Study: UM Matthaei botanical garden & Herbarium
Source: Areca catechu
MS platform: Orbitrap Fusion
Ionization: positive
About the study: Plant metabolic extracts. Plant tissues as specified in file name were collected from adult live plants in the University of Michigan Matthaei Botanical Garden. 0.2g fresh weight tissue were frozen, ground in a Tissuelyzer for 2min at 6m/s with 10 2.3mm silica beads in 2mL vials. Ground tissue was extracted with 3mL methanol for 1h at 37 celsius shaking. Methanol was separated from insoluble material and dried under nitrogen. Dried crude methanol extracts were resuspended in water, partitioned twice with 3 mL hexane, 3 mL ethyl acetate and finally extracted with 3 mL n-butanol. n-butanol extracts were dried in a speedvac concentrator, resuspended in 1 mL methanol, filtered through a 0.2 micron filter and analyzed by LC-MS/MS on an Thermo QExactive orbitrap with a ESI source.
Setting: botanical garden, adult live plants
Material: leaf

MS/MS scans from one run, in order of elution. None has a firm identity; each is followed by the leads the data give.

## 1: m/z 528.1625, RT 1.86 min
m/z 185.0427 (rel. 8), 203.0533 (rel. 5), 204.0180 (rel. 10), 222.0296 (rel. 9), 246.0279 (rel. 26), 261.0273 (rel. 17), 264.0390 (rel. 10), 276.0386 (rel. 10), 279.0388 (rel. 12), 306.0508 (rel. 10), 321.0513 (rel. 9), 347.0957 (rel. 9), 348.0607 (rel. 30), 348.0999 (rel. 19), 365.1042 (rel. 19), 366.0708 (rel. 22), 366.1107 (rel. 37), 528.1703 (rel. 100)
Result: The ion is C18H32NaO16+. The selected precursor is its M+1 isotope peak.

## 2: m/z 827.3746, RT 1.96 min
m/z 70.0658 (rel. 16) = C4H8N+, 96.0812 (rel. 54) = C6H10N+, 177.0546 (rel. 4), 234.1124 (rel. 100) = C13H16NO3+, 414.1909 (rel. 89) = C23H28NO6+
Result: Tentative composition C46H55N2O12+.

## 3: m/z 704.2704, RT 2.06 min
m/z 70.0658 (rel. 48) = C4H8N+, 83.0955 (rel. 4), 96.0812 (rel. 70) = C6H10N+, 136.8928 (rel. 5), 177.0546 (rel. 14) = C10H9O3+, 203.0708 (rel. 5) = C12H11O3+, 234.1124 (rel. 100) = C13H16NO3+, 238.2089 (rel. 4), 322.8444 (rel. 5), 357.1327 (rel. 12) = C20H21O6+, 414.1907 (rel. 53) = C23H28NO6+, 704.2693 (rel. 31) = C38H42NO12+ precursor
Result: Tentative composition C38H42NO12+. Another ion of the same compound would help confirm this.

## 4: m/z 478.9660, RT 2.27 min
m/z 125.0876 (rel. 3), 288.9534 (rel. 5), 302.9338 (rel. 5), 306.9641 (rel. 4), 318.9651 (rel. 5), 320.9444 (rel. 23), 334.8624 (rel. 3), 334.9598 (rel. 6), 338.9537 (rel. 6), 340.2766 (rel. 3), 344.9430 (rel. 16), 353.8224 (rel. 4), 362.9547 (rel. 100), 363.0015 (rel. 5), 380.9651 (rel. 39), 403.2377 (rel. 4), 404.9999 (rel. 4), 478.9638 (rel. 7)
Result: Reads as inorganic or metal-containing ion.

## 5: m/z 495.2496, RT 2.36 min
m/z 54.0341 (rel. 3), 55.9726 (rel. 4), 57.0730 (rel. 4), 70.0658 (rel. 25) = C4H8N+, 96.0812 (rel. 80) = C6H10N+, 147.0709 (rel. 4), 272.1284 (rel. 19) = C16H18NO3+, 321.0835 (rel. 7), 329.1855 (rel. 100) = C19H25N2O3+, 337.9035 (rel. 4), 339.9786 (rel. 6), 438.1919 (rel. 13) = C25H28NO6+ loss of C3H7N, 461.7440 (rel. 5), 486.2247 (rel. 5), 495.2487 (rel. 90) = C28H35N2O6+ precursor
Result: Tentative composition C28H35N2O6+.

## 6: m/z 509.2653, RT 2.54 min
m/z 70.0658 (rel. 15) = C4H8N+, 96.0812 (rel. 100) = C6H10N+, 272.1282 (rel. 11) = C16H18NO3+, 298.1439 (rel. 5) = C18H20NO3+, 329.1858 (rel. 97) = C19H25N2O3+, 452.2047 (rel. 6), 509.2649 (rel. 69) = C29H37N2O6+ precursor
Result: C29H37N2O6+; most likely C29H36N2O6 as [M+H]+. No structure assigned.

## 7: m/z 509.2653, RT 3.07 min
m/z 70.0658 (rel. 14) = C4H8N+, 96.0812 (rel. 88) = C6H10N+, 272.1281 (rel. 11) = C16H18NO3+, 298.1435 (rel. 6) = C18H20NO3+, 329.1858 (rel. 100) = C19H25N2O3+, 452.2063 (rel. 7) = C26H30NO6+ loss of C3H7N, 509.2647 (rel. 62) = C29H37N2O6+ precursor
Result: C29H37N2O6+; most likely C29H36N2O6 as [M+H]+. No structure assigned.

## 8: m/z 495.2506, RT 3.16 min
m/z 70.0658 (rel. 25) = C4H8N+, 96.0812 (rel. 95) = C6H10N+, 272.1270 (rel. 12), 329.1859 (rel. 83) = C19H25N2O3+, 337.3799 (rel. 4), 337.4138 (rel. 6), 340.4003 (rel. 3), 438.1913 (rel. 12) = C25H28NO6+ loss of C3H7N, 495.2489 (rel. 100) = C28H35N2O6+ precursor
Result: Tentative composition C28H35N2O6+.

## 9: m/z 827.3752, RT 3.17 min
m/z 67.8811 (rel. 4), 70.0658 (rel. 16) = C4H8N+, 96.0812 (rel. 50) = C6H10N+, 104.9049 (rel. 4), 130.1642 (rel. 4), 206.1510 (rel. 4), 218.2592 (rel. 4), 234.1124 (rel. 99) = C13H16NO3+, 337.2634 (rel. 4) = C23H33N2+, 337.3755 (rel. 6), 337.4107 (rel. 9), 389.7003 (rel. 4), 414.1910 (rel. 100) = C23H28NO6+, 539.6365 (rel. 5), 656.0936 (rel. 5)
Result: Tentative composition C46H55N2O12+.

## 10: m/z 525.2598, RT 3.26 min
m/z 70.0658 (rel. 28) = C4H8N+, 96.0812 (rel. 100) = C6H10N+, 272.1282 (rel. 13) = C16H18NO3+, 329.1856 (rel. 86) = C19H25N2O3+, 468.2004 (rel. 11), 525.2592 (rel. 75) = C29H37N2O7+ precursor
Result: Tentative composition C29H37N2O7+.

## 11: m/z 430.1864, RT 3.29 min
m/z 70.0658 (rel. 32) = C4H8N+, 96.0813 (rel. 40) = C6H10N+, 177.0549 (rel. 3), 203.0705 (rel. 6) = C12H11O3+, 234.1124 (rel. 100) = C13H16NO3+, 412.1770 (rel. 5) = C23H26NO6+ loss of H2O, 430.1861 (rel. 62) = C23H28NO7+ precursor
Result: Tentative composition C23H28NO7+. Another ion of the same compound would help confirm this.

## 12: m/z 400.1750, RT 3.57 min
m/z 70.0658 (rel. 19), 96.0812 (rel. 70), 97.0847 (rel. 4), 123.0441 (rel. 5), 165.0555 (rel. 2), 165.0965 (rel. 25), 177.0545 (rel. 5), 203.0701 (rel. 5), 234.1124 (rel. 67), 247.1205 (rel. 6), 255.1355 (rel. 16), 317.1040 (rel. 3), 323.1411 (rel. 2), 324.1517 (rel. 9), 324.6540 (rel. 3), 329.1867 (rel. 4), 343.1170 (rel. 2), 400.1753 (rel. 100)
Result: Fragments with one fitting formula: 123.0441 C7H7O2+, 96.0812 C6H10N+.

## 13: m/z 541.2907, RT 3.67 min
m/z 70.0658 (rel. 15) = C4H8N+, 96.0812 (rel. 100) = C6H10N+, 144.0808 (rel. 10) = C10H10N+, 161.1074 (rel. 3), 207.1013 (rel. 4) = C12H15O3+, 272.1278 (rel. 9) = C16H18NO3+, 286.1446 (rel. 8) = C17H20NO3+, 329.1859 (rel. 89) = C19H25N2O3+, 331.1666 (rel. 3), 361.1400 (rel. 4), 364.1866 (rel. 3), 466.2231 (rel. 5) = C27H32NO6+ loss of C3H9NO, 480.2377 (rel. 10) = C28H34NO6+ loss of C2H7NO, 507.2492 (rel. 3), 508.2598 (rel. 4), 523.2811 (rel. 36) = C30H39N2O6+ loss of H2O, 541.2921 (rel. 24) = C30H41N2O7+ precursor
Result: Tentative composition C30H41N2O7+.

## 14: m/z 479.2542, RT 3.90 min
m/z 70.0658 (rel. 16) = C4H8N+, 96.0812 (rel. 100) = C6H10N+, 272.1281 (rel. 10) = C16H18NO3+, 298.1432 (rel. 5) = C18H20NO3+, 329.1858 (rel. 97) = C19H25N2O3+, 422.1961 (rel. 9) = C25H28NO5+ loss of C3H7N, 479.2542 (rel. 78) = C28H35N2O5+ precursor
Result: C28H35N2O5+; most likely C28H34N2O5 as [M+H]+. No structure assigned.

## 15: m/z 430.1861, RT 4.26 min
m/z 70.0658 (rel. 83) = C4H8N+, 96.0812 (rel. 49) = C6H10N+, 177.0546 (rel. 12) = C10H9O3+, 203.0704 (rel. 6) = C12H11O3+, 209.0802 (rel. 3), 219.0652 (rel. 5) = C12H11O4+, 232.0969 (rel. 3), 234.1124 (rel. 38) = C13H16NO3+, 250.1074 (rel. 8) = C13H16NO4+, 373.1278 (rel. 9) = C20H21O7+ loss of C3H7N, 412.1757 (rel. 6) = C23H26NO6+ loss of H2O, 430.1859 (rel. 100) = C23H28NO7+ precursor
Result: Tentative composition C23H28NO7+. Another ion of the same compound would help confirm this.

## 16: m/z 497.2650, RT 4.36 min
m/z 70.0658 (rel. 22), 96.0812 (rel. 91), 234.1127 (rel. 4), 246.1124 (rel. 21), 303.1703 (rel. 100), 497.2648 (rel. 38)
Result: Candidate ion formulas, none certain: C28H37N2O6+ (87% of fragment height). Assuming C28H37N2O6+: assigned ions: 303.1703 C17H23N2O3+, 246.1124 C14H16NO3+, 96.0812 C6H10N+, 70.0658 C4H8N+.

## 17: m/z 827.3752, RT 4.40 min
m/z 70.0658 (rel. 13) = C4H8N+, 96.0812 (rel. 100) = C6H10N+, 191.0710 (rel. 3), 234.1124 (rel. 67) = C13H16NO3+, 246.1123 (rel. 3), 414.1908 (rel. 63) = C23H28NO6+, 426.1916 (rel. 5) = C24H28NO6+, 440.2065 (rel. 4), 647.2960 (rel. 4), 827.3719 (rel. 5) = C46H55N2O12+ precursor
Result: Tentative composition C46H55N2O12+.

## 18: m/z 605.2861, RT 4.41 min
m/z 70.0658 (rel. 13) = C4H8N+, 96.0812 (rel. 100) = C6H10N+, 192.1021 (rel. 9) = C11H14NO2+, 312.1231 (rel. 7) = C18H18NO4+, 350.1387 (rel. 6) = C21H20NO4+, 407.1965 (rel. 53) = C24H27N2O4+, 425.2068 (rel. 4) = C24H29N2O5+, 530.2180 (rel. 4) = C31H32NO7+ loss of C3H9NO, 587.2752 (rel. 54) = C34H39N2O7+ loss of H2O, 605.2837 (rel. 23) = C34H41N2O8+ precursor
Result: Tentative composition C34H41N2O8+.

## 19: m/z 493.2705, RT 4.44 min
m/z 70.0658 (rel. 16) = C4H8N+, 96.0812 (rel. 99) = C6H10N+, 272.1280 (rel. 13) = C16H18NO3+, 298.1442 (rel. 5) = C18H20NO3+, 329.1858 (rel. 100) = C19H25N2O3+, 436.2118 (rel. 9) = C26H30NO5+ loss of C3H7N, 493.2697 (rel. 63) = C29H37N2O5+ precursor
Result: Tentative composition C29H37N2O5+.

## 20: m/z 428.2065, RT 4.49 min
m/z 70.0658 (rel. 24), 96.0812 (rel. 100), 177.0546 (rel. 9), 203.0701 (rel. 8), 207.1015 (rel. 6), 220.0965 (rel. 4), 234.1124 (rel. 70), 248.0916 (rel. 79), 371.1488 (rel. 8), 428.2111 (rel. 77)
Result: Candidate ion formulas, none certain: C24H30NO6+ (98% of fragment height). Assuming C24H30NO6+: fragments: 371.1488 C21H23O6+, 248.0916 C13H14NO4+, 234.1124 C13H16NO3+, 220.0965 C12H14NO3+, 207.1015 C12H15O3+, 203.0701 C12H11O3+, 177.0546 C10H9O3+, 96.0812 C6H10N+, 70.0658 C4H8N+.

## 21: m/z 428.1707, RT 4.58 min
m/z 70.0658 (rel. 15) = C4H8N+, 96.0812 (rel. 100) = C6H10N+, 177.0547 (rel. 9) = C10H9O3+, 203.0702 (rel. 8) = C12H11O3+, 207.1017 (rel. 6) = C12H15O3+, 234.0761 (rel. 81) = C12H12NO4+, 234.1125 (rel. 65) = C13H16NO3+, 371.1488 (rel. 7) = C21H23O6+ loss of C2H3NO
Result: Tentative composition C23H26NO7+.

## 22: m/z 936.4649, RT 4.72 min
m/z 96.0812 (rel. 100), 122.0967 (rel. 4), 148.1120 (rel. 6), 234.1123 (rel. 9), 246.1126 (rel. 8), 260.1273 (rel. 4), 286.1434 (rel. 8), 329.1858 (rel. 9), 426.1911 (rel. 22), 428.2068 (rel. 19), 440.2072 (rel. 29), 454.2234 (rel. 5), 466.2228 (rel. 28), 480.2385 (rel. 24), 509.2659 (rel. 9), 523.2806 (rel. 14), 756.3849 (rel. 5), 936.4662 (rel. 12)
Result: Fragments with one fitting formula: 148.1120 C10H14N+, 96.0812 C6H10N+.

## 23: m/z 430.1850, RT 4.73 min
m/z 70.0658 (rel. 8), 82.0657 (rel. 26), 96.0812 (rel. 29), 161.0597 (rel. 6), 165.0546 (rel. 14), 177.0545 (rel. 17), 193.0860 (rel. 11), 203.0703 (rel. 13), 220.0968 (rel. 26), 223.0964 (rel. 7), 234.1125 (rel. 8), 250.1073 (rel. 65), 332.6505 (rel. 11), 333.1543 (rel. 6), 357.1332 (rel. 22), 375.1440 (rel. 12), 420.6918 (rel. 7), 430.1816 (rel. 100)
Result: Candidate ion formulas, none certain: C23H28NO7+ (88% of fragment height). The first would be C23H27NO7 as [M+H]+. Assuming C23H28NO7+: assigned ions: 375.1440 C20H23O7+, 357.1332 C20H21O6+, 250.1073 C13H16NO4+, 234.1125 C13H16NO3+, 223.0964 C12H15O4+, 220.0968 C12H14NO3+, 203.0703 C12H11O3+, 193.0860 C11H13O3+, 177.0545 C10H9O3+, 165.0546 C9H9O3+, 161.0597 C10H9O2+, 96.0812 C6H10N+, 82.0657 C5H8N+, 70.0658 C4H8N+.

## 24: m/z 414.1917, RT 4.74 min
m/z 70.0658 (rel. 11) = C4H8N+, 96.0812 (rel. 36) = C6H10N+, 177.0547 (rel. 7) = C10H9O3+, 203.0703 (rel. 24) = C12H11O3+, 234.1124 (rel. 100) = C13H16NO3+, 414.1910 (rel. 36) = C23H28NO6+ precursor
Result: Tentative composition C23H28NO6+.

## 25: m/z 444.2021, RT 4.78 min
m/z 70.0658 (rel. 79) = C4H8N+, 96.0812 (rel. 50) = C6H10N+, 177.0545 (rel. 12) = C10H9O3+, 203.0703 (rel. 10) = C12H11O3+, 207.1016 (rel. 2), 219.0651 (rel. 6) = C12H11O4+, 223.0964 (rel. 4) = C12H15O4+, 234.1125 (rel. 44) = C13H16NO3+, 250.1071 (rel. 8) = C13H16NO4+, 387.1435 (rel. 10) = C21H23O7+ loss of C3H7N, 426.1906 (rel. 6) = C24H28NO6+ loss of H2O, 444.2017 (rel. 100) = C24H30NO7+ precursor
Result: Tentative composition C24H30NO7+.
